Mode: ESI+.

{"Id": "S1", "PrecMz": 115.0389, "msms": [[87.043,27,"C4H7O2+"],[106.967,3],[115.039,100,"C5H7O3+ (precursor)"]]}
Assignment: C5H7O3+; most likely C5H6O3 as [M+H]+. No structure assigned. This scan alone may not settle the call. (p = 0.85). RT = 40 s.
Candidates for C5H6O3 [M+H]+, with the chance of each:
CC1=C(O)C(=O)CO1, p=0.26
none of these, p=0.74

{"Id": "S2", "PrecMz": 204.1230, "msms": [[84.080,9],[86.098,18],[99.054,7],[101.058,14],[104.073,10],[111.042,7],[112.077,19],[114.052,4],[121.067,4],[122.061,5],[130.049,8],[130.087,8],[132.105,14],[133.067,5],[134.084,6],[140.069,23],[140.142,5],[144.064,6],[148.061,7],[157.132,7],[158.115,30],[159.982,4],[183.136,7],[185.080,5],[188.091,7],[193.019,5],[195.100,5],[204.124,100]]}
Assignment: Tentative composition C9H18NO4+. RT = 41 s

{"Id": "S3", "PrecMz": 275.1234, "msms": [[101.021,12],[112.077,100,"C6H10NO+"],[132.061,15],[132.103,12,"C6H14NO2+"],[148.094,11],[157.048,13],[157.097,18,"C7H13N2O2+"],[157.137,14],[159.028,33,"C6H7O5+"],[163.094,9],[171.152,10],[175.032,16],[175.108,29,"C7H15N2O3+"],[185.122,10],[193.038,13,"C9H7NO4+•"],[197.093,28,"C9H13N2O3+"],[201.833,10],[206.118,11],[215.100,17],[229.075,13],[237.119,14],[240.097,13],[240.124,12],[257.114,60,"C11H17N2O5+"],[257.210,11],[258.051,10],[273.112,13],[275.123,65,"C11H19N2O6+ (precursor)"]]}
Assignment: C11H19N2O6+; most likely C11H18N2O6 as [M+H]+. No structure assigned. Likely class: Carboxylic acids and derivatives. This scan alone may not settle the call. (p = 0.91). RT = 41 s.
Candidates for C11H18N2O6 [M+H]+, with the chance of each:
CC(=O)NCCCC(NC(=O)CCC(=O)O)C(=O)O (in silico), p=0.14
CC(=O)NC(CCCNC(=O)CCC(=O)O)C(=O)O (in silico), p=0.05
none of these, p=0.81

{"Id": "S4", "PrecMz": 199.1444, "msms": [[82.070,3],[84.080,4,"C5H10N+"],[86.060,3],[100.076,100,"C5H10NO+"],[104.108,4,"C5H14NO+"],[120.070,3],[121.080,5],[126.086,3],[139.085,4],[140.084,3],[145.026,4],[149.051,3],[150.078,4],[152.071,5],[153.072,3],[154.121,4],[156.077,4],[156.100,3],[163.086,9],[167.041,3],[170.992,4],[176.090,4],[180.066,4],[181.100,3],[181.131,3],[182.989,4],[190.039,3],[192.120,4]]}
Assignment: Tentative composition C10H19N2O2+. (p = 0.88). RT = 41 s

{"Id": "S5", "PrecMz": 275.1235, "msms": [[100.074,9],[112.075,100,"C6H10NO+"],[113.077,15],[115.085,8],[116.071,14,"C5H10NO2+"],[118.092,13],[129.103,9,"C6H13N2O+"],[130.096,10],[137.057,9],[147.112,10],[157.042,10],[159.027,9],[175.107,32,"C7H15N2O3+"],[176.083,9],[182.055,10],[187.057,16],[197.093,18,"C9H13N2O3+"],[213.086,8],[215.103,22,"C9H15N2O4+"],[221.042,12],[228.094,8],[229.070,9,"C10H13O6+"],[230.102,9,"C10H16NO5+"],[256.077,14],[256.111,10],[257.110,51],[273.147,8],[275.122,66,"C11H19N2O6+ (precursor)"]]}
Assignment: Tentative composition C11H19N2O6+. (p = 0.60). RT = 42 s.
Candidates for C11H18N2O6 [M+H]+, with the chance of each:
CC(=O)NCCCC(NC(=O)CCC(=O)O)C(=O)O (in silico), p=0.08
2-[(4-amino-4-oxobutanoyl)amino]heptanedioic acid, NC(=O)CCC(=O)NC(CCCCC(=O)O)C(=O)O, p=0.04
none of these, p=0.88

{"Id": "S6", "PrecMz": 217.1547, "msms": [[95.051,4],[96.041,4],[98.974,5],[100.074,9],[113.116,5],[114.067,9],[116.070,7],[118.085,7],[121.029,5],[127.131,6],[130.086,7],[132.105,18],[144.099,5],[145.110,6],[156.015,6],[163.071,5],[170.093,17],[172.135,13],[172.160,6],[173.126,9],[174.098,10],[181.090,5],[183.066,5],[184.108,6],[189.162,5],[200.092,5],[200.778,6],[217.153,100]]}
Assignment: Tentative composition C10H21N2O3+. This scan alone may not settle the call. RT = 42 s

{"Id": "S7", "PrecMz": 199.1439, "msms": [[84.965,3],[100.076,100,"C5H10NO+"],[101.078,4],[103.027,3],[124.077,3],[135.058,3],[136.044,3],[136.076,3],[143.036,3],[148.033,3],[148.064,2],[151.081,2],[152.115,3],[157.104,3],[164.097,4],[166.112,4],[167.075,3],[172.097,3],[176.104,3],[177.119,3],[180.067,3],[181.097,4],[182.080,4],[182.130,3],[187.122,3],[189.082,3],[196.050,3],[199.144,9,"C10H19N2O2+ (precursor)"]]}
Assignment: Tentative composition C10H19N2O2+. (p = 0.78). RT = 43 s

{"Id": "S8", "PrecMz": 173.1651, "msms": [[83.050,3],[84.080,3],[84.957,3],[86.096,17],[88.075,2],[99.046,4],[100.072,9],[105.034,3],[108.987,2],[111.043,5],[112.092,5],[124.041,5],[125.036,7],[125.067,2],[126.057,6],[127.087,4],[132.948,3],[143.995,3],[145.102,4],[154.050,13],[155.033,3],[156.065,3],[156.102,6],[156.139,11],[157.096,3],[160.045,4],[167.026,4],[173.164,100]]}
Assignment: C9H21N2O+; most likely C9H20N2O as [M+H]+. No structure assigned. RT = 44 s

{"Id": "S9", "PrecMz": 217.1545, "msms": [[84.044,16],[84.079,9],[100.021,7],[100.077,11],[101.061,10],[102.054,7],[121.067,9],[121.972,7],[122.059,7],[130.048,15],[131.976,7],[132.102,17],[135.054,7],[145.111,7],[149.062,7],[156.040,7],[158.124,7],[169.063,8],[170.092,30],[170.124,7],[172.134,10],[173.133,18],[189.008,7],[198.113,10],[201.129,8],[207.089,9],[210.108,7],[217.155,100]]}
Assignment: Tentative composition C10H21N2O3+. This scan alone may not settle the call. RT = 44 s

{"Id": "S10", "PrecMz": 199.1441, "msms": [[86.098,5,"C5H12N+"],[88.042,3],[97.037,3],[100.076,100,"C5H10NO+"],[101.079,3],[120.081,4,"C8H10N+"],[135.094,6],[136.071,3],[137.075,4],[140.088,3],[142.094,4],[152.090,4],[152.118,4],[155.116,4],[163.081,3],[167.033,4],[169.072,3],[174.984,2],[177.071,3],[177.112,4],[178.123,3],[180.062,8],[181.098,5],[182.007,5],[182.043,2],[182.077,3],[197.115,3],[199.141,10]]}
Assignment: Tentative composition C10H19N2O2+. (p = 0.82). RT = 44 s

{"Id": "S11", "PrecMz": 253.0931, "msms": [[81.034,3],[100.042,3],[119.039,6],[120.081,11,"C8H10N+"],[121.050,3],[122.060,8,"C7H8NO+"],[125.069,11],[136.061,6,"C4H10NO4+"],[137.046,100,"C5H5N4O+"],[138.054,7],[145.036,3],[146.061,5,"C9H8NO+"],[155.055,3],[164.068,7],[165.106,4],[166.085,4],[167.117,8],[175.024,3],[188.072,10],[194.131,5],[195.112,53],[206.092,4],[228.107,3],[234.098,5],[236.045,4],[236.069,6,"C10H10N3O4+"],[236.119,4],[244.961,4]]}
Assignment: C10H13N4O4+; most likely C10H12N4O4 as [M+H]+. No structure assigned. (p = 0.81). RT = 44 s.
Candidates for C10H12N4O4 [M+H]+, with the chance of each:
O=c1[nH]cnc2c1ncn2C1OC(CO)CC1O, p=0.10
none of these, p=0.90

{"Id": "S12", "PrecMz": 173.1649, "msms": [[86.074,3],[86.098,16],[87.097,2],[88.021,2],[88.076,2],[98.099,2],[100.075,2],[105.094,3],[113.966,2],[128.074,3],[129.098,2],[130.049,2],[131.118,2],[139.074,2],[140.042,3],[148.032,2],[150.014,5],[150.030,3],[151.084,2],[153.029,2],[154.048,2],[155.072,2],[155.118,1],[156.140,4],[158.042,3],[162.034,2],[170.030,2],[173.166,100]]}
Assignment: C9H21N2O+; most likely C9H20N2O as [M+H]+. No structure assigned. RT = 44 s

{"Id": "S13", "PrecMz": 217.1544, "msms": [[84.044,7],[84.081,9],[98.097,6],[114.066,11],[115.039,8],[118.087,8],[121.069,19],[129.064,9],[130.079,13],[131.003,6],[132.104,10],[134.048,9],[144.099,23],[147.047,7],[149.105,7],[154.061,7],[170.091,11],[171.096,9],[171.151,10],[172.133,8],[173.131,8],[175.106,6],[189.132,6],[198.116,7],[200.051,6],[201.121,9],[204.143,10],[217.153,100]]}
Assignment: Mass differences fit C3H6 to 175.106, CH3NO to 172.133. Low-mass fragments fit 118.087 C5H12NO2+, 115.039 C5H7O3+, 98.097 C6H12N+, 84.081 C5H10N+. Commonly read as 84.081 (lysine or pipecolate immonium), though other structures fit. Formula: undetermined. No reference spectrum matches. RT = 45 s

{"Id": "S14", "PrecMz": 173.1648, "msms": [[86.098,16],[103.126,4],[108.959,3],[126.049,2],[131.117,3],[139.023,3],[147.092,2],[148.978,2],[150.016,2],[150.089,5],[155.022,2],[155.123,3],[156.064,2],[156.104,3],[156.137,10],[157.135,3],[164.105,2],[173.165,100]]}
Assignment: C9H21N2O+; most likely C9H20N2O as [M+H]+. No structure assigned. RT = 45 s

{"Id": "S15", "PrecMz": 254.1607, "msms": [[112.075,4,"C6H10NO+"],[114.072,2],[115.011,2],[120.083,2],[121.052,8,"C5H5N4+"],[125.071,4,"C6H9N2O+"],[135.040,2],[137.046,25,"C5H5N4O+"],[149.060,3],[149.082,2],[149.119,3],[154.070,3],[165.997,2],[167.119,10,"C9H15N2O+"],[194.132,5],[195.067,3],[195.112,82,"C10H15N2O2+"],[196.117,7],[203.017,2],[209.093,3],[211.107,3],[218.082,3],[235.079,3],[235.109,3],[236.065,3],[237.125,2],[248.998,3],[254.162,100,"C11H20N5O2+ (precursor)"]]}
Assignment: C11H20N5O2+; most likely C11H19N5O2 as [M+H]+. No structure assigned. Likely class: Carboxylic acids and derivatives. This scan alone may not settle the call. (p = 0.92). RT = 46 s.
Candidates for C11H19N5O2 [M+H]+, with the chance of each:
Verpacamide A, NC(N)=NCCCC1NC(=O)C2CCCN2C1=O, p=0.46
none of these, p=0.54

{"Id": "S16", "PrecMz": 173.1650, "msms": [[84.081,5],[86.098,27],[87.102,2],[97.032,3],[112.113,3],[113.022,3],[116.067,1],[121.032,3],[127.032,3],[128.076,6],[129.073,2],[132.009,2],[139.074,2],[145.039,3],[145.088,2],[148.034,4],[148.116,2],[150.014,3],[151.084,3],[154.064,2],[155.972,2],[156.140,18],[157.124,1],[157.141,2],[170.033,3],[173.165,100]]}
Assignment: C9H21N2O+; most likely C9H20N2O as [M+H]+. No structure assigned. RT = 47 s

{"Id": "S17", "PrecMz": 224.0555, "msms": [[97.076,7],[110.098,7],[115.054,7,"C9H7+"],[120.081,22],[123.062,7],[123.085,7],[131.973,6],[144.041,11],[158.104,7],[161.076,7],[162.055,100,"C9H8NO2+"],[163.098,8],[177.060,7],[178.069,11],[179.068,10],[179.080,10],[180.064,10],[190.047,11],[196.097,8],[205.097,18],[206.024,10],[206.048,20],[206.092,20],[206.115,10],[206.142,8],[207.110,9],[207.992,7],[214.035,8]]}
Assignment: C10H10NO5+; most likely C10H9NO5 as [M+H]+. No structure assigned. (p = 0.80). RT = 47 s

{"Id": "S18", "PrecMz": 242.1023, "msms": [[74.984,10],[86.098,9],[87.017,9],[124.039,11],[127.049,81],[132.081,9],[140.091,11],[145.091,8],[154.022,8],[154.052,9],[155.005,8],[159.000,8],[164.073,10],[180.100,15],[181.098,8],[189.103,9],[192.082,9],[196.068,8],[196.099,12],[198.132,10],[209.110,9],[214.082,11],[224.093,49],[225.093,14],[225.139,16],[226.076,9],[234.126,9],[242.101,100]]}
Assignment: Tentative composition C9H17NNaO5+. This ion alone may not settle the call. RT = 48 s

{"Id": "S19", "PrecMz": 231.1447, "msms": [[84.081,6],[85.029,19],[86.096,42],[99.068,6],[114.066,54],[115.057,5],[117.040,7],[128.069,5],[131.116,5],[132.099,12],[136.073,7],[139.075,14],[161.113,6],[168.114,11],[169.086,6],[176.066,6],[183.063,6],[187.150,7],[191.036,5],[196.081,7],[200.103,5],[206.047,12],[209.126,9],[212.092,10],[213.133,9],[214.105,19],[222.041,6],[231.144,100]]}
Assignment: Mass differences fit H2O to 213.133, CH5N to 200.103. Tentative formulas, best first: C9H19N4O3+ (62% of fragment height). If right, neutral C9H18N4O3, [M+H]+. If C9H19N4O3+: fragment formulas: 200.103 C8H14N3O3+, 168.114 C8H14N3O+, 114.066 C4H8N3O+, 86.096 C5H12N+, 85.029 C4H5O2+, 84.081 C5H10N+. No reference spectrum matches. RT = 49 s

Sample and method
Organism: Mus musculus
Mass spectrometer: maXis
Preparation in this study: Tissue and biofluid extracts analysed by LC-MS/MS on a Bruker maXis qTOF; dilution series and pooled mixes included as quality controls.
Material: cecum
Treatment: saline, Streptococcus
Study: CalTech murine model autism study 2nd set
